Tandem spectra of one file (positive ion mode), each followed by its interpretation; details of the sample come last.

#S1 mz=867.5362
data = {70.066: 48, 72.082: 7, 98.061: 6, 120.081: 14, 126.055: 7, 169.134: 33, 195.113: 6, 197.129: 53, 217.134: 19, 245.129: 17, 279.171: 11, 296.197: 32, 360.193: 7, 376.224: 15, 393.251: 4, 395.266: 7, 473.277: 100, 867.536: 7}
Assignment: Tentative composition C45H71N8O9+. Observed at 11.5 min.
Peak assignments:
  867.536: precursor
  376.224: C20H30N3O4+
  360.193: C19H26N3O4+
  296.197: C15H26N3O3+
  279.171: C15H23N2O3+
  245.129: C14H17N2O2+
  217.134: C13H17N2O+
  197.129: C10H17N2O2+
  195.113: C10H15N2O2+
  169.134: C9H17N2O+
  126.055: C6H8NO2+
  120.081: C8H10N+
  98.061: C5H8NO+
  72.082: C4H10N+
  70.066: C4H8N+

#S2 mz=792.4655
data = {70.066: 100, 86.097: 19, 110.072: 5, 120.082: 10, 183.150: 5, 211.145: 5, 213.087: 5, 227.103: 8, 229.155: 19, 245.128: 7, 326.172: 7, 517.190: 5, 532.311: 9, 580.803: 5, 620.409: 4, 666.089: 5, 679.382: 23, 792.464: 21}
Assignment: C40H63N7NaO8+; most likely C40H63N7O8 as [M+Na]+. No structure assigned. Another ion of the same compound would help confirm this. Observed at 11.3 min.
Peak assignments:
  792.464: precursor
  229.155: C11H21N2O3+
  213.087: C8H10N6Na+
  211.145: C11H19N2O2+
  183.150: C10H19N2O+
  120.082: C8H10N+
  110.072: C5H8N3+
  86.097: C5H12N+
  70.066: C4H8N+

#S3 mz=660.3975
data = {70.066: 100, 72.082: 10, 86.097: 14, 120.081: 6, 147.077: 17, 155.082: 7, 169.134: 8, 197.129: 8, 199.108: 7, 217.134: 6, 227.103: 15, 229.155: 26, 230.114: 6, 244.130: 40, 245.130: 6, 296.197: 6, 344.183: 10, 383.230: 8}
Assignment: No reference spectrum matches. No confident formula. Small ions: 169.134 C9H17N2O+, 155.082 C7H11N2O2+, 147.077 C5H11N2O3+, 120.081 C8H10N+, 86.097 C5H12N+. Observed at 11.3 min.

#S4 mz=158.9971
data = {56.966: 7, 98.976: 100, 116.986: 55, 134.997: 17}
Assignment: Reads as inorganic or metal-containing ion. Observed at 11.5 min.

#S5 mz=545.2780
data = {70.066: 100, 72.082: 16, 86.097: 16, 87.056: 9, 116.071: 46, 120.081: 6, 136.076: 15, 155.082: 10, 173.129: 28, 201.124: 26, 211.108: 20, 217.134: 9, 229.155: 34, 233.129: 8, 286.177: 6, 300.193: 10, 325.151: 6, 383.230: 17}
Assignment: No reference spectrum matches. No confident formula. Small ions: 173.129 C8H17N2O2+, 155.082 C7H11N2O2+, 136.076 C8H10NO+, 120.081 C8H10N+, 116.071 C5H10NO2+, 87.056 C3H7N2O+, 86.097 C5H12N+. Observed at 11.3 min.

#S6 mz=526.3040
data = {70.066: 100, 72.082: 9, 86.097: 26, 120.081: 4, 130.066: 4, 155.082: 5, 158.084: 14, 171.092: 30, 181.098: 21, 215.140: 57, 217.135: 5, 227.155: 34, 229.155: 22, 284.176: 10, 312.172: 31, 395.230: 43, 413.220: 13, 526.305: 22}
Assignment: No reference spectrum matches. No confident formula. Small ions: 171.092 C11H11N2+, 86.097 C5H12N+. Observed at 11.5 min.

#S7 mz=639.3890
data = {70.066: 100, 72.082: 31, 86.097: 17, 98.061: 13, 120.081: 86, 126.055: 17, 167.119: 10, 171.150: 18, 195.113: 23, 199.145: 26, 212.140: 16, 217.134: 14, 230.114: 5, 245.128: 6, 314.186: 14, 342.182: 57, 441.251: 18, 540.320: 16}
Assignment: Tentative composition C34H51N6O6+. Observed at 11.4 min.
Peak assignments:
  540.320: C29H42N5O5+ (loss of C5H9NO)
  441.251: C24H33N4O4+
  342.182: C19H24N3O3+
  230.114: C9H16N3O4+
  217.134: C13H17N2O+
  212.140: C10H18N3O2+
  199.145: C10H19N2O2+
  195.113: C10H15N2O2+
  171.150: C9H19N2O+
  167.119: C9H15N2O+
  126.055: C6H8NO2+
  120.081: C8H10N+
  98.061: C5H8NO+
  86.097: C5H12N+
  72.082: C4H10N+
  70.066: C4H8N+
Ranked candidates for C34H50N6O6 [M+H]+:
  CC(C)C1NC(=O)C(Cc2ccccc2)NC(=O)C2CCCN2C(=O)C2CCCN2C(=O)C(C(C)C)NC(=O)C(C(C)C)NC1=O (in silico), p=10%
  none of these, p=90%

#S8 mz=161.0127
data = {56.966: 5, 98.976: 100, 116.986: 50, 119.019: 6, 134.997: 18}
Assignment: Reads as magnesium adduct ion (MgC4H9O3S+). Observed at 11.5 min.

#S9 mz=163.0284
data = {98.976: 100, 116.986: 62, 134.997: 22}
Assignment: Reads as inorganic or metal-containing ion. Observed at 11.3 min.

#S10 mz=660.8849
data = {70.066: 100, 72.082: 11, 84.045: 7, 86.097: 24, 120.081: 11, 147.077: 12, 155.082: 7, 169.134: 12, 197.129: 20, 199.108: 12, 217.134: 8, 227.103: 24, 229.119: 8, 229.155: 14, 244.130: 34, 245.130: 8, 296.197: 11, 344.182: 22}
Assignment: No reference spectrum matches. No confident formula. Small ions: 169.134 C9H17N2O+, 155.082 C7H11N2O2+, 147.077 C5H11N2O3+, 120.081 C8H10N+, 86.097 C5H12N+, 84.045 C4H6NO+. Observed at 11.3 min.

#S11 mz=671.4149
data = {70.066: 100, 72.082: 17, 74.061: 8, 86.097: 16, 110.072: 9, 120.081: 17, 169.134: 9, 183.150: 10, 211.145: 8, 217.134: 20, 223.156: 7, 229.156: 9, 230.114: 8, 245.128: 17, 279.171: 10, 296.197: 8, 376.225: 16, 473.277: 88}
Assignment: [M+H]+ of C35H54N6O7; a weak lead is CC(C)CC(NC(=O)C(Cc1ccccc1)NC(=O)C1CCCN1C(=O)C1CCCN1C(=O)C(NC(=O)C(N)C(C)C)C(C)C)C(=O)O or something close to it. Observed at 11.3 min.
Peak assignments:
  473.277: C25H37N4O5+
  376.225: C20H30N3O4+
  296.197: C15H26N3O3+
  279.171: C15H23N2O3+
  245.128: C14H17N2O2+
  230.114: C9H16N3O4+
  229.156: C11H21N2O3+
  217.134: C13H17N2O+
  211.145: C11H19N2O2+
  183.150: C10H19N2O+
  169.134: C9H17N2O+
  120.081: C8H10N+
  110.072: C5H8N3+
  86.097: C5H12N+
  74.061: C3H8NO+
  72.082: C4H10N+
  70.066: C4H8N+
Ranked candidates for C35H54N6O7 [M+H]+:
  CC(C)CC(NC(=O)C(Cc1ccccc1)NC(=O)C1CCCN1C(=O)C1CCCN1C(=O)C(NC(=O)C(N)C(C)C)C(C)C)C(=O)O, p=57%
  CCC(C)C(NC(=O)C(Cc1ccccc1)NC(=O)C1CCCN1C(=O)C1CCCN1C(=O)C(NC(=O)C(N)C(C)C)C(C)C)C(=O)O (in silico), p=4%
  none of these, p=39%

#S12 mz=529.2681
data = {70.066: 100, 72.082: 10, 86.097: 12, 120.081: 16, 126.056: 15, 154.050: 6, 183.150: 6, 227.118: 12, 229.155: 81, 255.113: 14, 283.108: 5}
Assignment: Tentative composition C27H37N4O7+. Another ion of the same compound would help confirm this. Observed at 11.4 min.
Peak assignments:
  283.108: C16H15N2O3+
  255.113: C15H15N2O2+
  229.155: C11H21N2O3+
  227.118: C14H15N2O+
  183.150: C10H19N2O+
  154.050: C7H8NO3+
  126.056: C6H8NO2+
  120.081: C8H10N+
  86.097: C5H12N+
  72.082: C4H10N+
  70.066: C4H8N+

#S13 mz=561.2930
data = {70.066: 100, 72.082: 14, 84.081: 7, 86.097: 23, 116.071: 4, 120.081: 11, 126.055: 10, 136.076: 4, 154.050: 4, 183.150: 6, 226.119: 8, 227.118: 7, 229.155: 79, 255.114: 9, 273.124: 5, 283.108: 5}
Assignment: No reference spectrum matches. No confident formula. Small ions: 126.055 C6H8NO2+, 120.081 C8H10N+, 86.097 C5H12N+, 84.081 C5H10N+. Observed at 11.4 min.

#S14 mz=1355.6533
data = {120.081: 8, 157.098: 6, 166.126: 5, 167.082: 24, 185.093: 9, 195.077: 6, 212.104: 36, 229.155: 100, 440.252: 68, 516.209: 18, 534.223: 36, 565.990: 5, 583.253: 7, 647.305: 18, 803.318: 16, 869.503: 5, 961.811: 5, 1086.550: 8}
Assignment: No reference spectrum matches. No confident formula. Small ions: 167.082 C8H11N2O2+, 157.098 C7H13N2O2+, 120.081 C8H10N+. Observed at 11.4 min.

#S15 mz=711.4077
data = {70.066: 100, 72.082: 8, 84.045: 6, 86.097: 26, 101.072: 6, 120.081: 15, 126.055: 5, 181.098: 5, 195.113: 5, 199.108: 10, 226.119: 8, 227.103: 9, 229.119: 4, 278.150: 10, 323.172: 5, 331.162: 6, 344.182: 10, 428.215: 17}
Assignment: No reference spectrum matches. No confident formula. Small ions: 126.055 C6H8NO2+, 120.081 C8H10N+, 101.072 C4H9N2O+, 86.097 C5H12N+, 84.045 C4H6NO+. Observed at 11.4 min.

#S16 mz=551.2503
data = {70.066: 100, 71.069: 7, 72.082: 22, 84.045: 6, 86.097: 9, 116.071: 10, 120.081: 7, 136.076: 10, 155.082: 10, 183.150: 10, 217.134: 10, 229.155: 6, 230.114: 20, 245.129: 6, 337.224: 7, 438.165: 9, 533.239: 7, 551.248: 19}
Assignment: Tentative composition C27H36N4NaO7+. A better scan would help confirm this. Observed at 11.4 min.
Peak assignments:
  551.248: precursor
  533.239: C27H34N4NaO6+ (loss of H2O)
  438.165: C21H25N3NaO6+
  245.129: C14H17N2O2+
  230.114: C9H16N3O4+
  229.155: C11H21N2O3+
  217.134: C13H17N2O+
  183.150: C10H19N2O+
  155.082: C7H11N2O2+
  136.076: C8H10NO+
  120.081: C8H10N+
  116.071: C5H10NO2+
  86.097: C5H12N+
  84.045: C4H6NO+
  72.082: C4H10N+
  70.066: C4H8N+

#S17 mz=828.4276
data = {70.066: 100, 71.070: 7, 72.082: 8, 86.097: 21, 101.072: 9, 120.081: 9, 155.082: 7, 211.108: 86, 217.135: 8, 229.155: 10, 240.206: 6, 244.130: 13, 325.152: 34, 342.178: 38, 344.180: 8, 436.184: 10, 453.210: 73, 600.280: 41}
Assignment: Tentative composition C39H58N9O11+. Observed at 11.5 min.
Peak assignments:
  600.280: C28H38N7O8+
  325.152: C14H21N4O5+
  244.130: C10H18N3O4+
  229.155: C11H21N2O3+
  217.135: C13H17N2O+
  211.108: C10H15N2O3+
  155.082: C7H11N2O2+
  120.081: C8H10N+
  101.072: C4H9N2O+
  86.097: C5H12N+
  72.082: C4H10N+
  70.066: C4H8N+

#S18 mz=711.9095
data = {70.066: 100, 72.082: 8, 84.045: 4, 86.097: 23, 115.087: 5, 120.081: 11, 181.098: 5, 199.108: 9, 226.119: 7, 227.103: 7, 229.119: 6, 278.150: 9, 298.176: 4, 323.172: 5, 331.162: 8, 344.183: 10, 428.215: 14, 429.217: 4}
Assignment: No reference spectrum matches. No confident formula. Small ions: 120.081 C8H10N+, 86.097 C5H12N+. Observed at 11.4 min.

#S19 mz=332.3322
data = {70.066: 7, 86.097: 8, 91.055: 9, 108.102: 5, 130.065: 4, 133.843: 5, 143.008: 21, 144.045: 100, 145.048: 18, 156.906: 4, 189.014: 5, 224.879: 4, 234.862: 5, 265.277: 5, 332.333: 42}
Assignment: Ion formula C23H42N+; adduct and structure open. A better scan would help confirm this. Some main peaks are unassigned, so the spectrum may be mixed. Observed at 11.5 min.

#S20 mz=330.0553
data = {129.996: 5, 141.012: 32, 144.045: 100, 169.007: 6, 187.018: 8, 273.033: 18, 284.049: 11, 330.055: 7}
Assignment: Likely Indolokine A3, O=C(O)CNC(=O)c1csc(C(=O)c2c[nH]c3ccccc23)n1 (C15H11N3O4S, [M+H]+). Class: Carboxylic acids and derivatives. Observed at 11.5 min.
Peak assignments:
  330.055: precursor
  284.049: C14H10N3O2S+ (loss of CH2O2)
  273.033: C13H9N2O3S+ (loss of C2H3NO)
  169.007: C6H5N2O2S+
  144.045: C9H6NO+ (*C(=O)c1c[nH]c2ccccc12)
  141.012: C5H5N2OS+
  129.996: C4H4NO2S+
Ranked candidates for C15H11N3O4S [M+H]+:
  Indolokine A3, O=C(O)CNC(=O)c1csc(C(=O)c2c[nH]c3ccccc23)n1, p=79%
  none of these, p=21%

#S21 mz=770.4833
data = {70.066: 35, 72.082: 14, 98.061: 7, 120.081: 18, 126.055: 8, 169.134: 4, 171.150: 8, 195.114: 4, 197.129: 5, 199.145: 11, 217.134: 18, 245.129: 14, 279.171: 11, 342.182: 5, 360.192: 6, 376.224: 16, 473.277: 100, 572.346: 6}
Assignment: C40H64N7O8+; most likely C40H63N7O8 as [M+H]+. No structure assigned. Observed at 11.3 min.
Peak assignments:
  572.346: C30H46N5O6+
  473.277: C25H37N4O5+
  376.224: C20H30N3O4+
  360.192: C19H26N3O4+
  342.182: C19H24N3O3+
  279.171: C15H23N2O3+
  245.129: C14H17N2O2+
  217.134: C13H17N2O+
  199.145: C10H19N2O2+
  197.129: C10H17N2O2+
  195.114: C10H15N2O2+
  171.150: C9H19N2O+
  169.134: C9H17N2O+
  126.055: C6H8NO2+
  120.081: C8H10N+
  98.061: C5H8NO+
  72.082: C4H10N+
  70.066: C4H8N+
Ranked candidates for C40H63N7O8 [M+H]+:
  CC(C)CC(NC(=O)C(Cc1ccccc1)NC(=O)C1CCCN1C(=O)C1CCCN1C(=O)C(NC(=O)C(NC(=O)C(N)C(C)C)C(C)C)C(C)C)C(=O)O (in silico), p=14%
  none of these, p=86%

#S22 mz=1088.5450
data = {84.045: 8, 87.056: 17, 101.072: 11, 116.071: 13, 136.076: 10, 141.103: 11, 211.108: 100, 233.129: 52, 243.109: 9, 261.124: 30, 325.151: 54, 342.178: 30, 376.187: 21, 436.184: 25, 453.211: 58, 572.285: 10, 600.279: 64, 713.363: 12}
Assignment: Tentative composition C53H74N11O14+. Observed at 11.3 min.
Peak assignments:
  376.187: C19H26N3O5+
  261.124: C14H17N2O3+
  233.129: C13H17N2O2+
  211.108: C10H15N2O3+
  141.103: C7H13N2O+
  136.076: C8H10NO+
  116.071: C5H10NO2+
  101.072: C4H9N2O+
  87.056: C3H7N2O+
  84.045: C4H6NO+

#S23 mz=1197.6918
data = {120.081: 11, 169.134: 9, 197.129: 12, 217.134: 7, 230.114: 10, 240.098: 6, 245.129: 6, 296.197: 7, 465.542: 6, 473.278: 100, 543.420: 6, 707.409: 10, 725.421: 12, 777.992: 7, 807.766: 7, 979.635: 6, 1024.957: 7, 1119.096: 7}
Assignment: Tentative composition C58H93N12O15+. Observed at 11.5 min.
Peak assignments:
  465.542: C33H69+
  296.197: C15H26N3O3+
  245.129: C14H17N2O2+
  240.098: C10H14N3O4+
  230.114: C9H16N3O4+
  217.134: C13H17N2O+
  197.129: C10H17N2O2+
  169.134: C9H17N2O+
  120.081: C8H10N+

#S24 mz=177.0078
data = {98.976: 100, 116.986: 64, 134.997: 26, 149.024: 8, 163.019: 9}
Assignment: Reads as calcium adduct ion (CaC4H9O5+). Observed at 11.4 min.

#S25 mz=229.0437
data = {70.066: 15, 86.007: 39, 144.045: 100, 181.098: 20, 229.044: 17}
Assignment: Likely Indothiazinone, O=C(c1nccs1)c1c[nH]c2ccccc12 (C12H8N2OS, [M+H]+). Class: Indoles and derivatives. Observed at 11.5 min.
Peak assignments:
  229.044: precursor
  144.045: C9H6NO+ (*C(=O)c1c[nH]c2ccccc12)
  86.007: C3H4NS+
Ranked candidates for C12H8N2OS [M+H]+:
  Indothiazinone, O=C(c1nccs1)c1c[nH]c2ccccc12, p=80%
  none of these, p=20%

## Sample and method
Organism or sample type: Erwinia endophytica
MS platform: Q Exactive
Preparation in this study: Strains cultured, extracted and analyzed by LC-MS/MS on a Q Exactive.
Strain: BSTT30
Title: Tiny Earth JGI strains Batch 1
Accession: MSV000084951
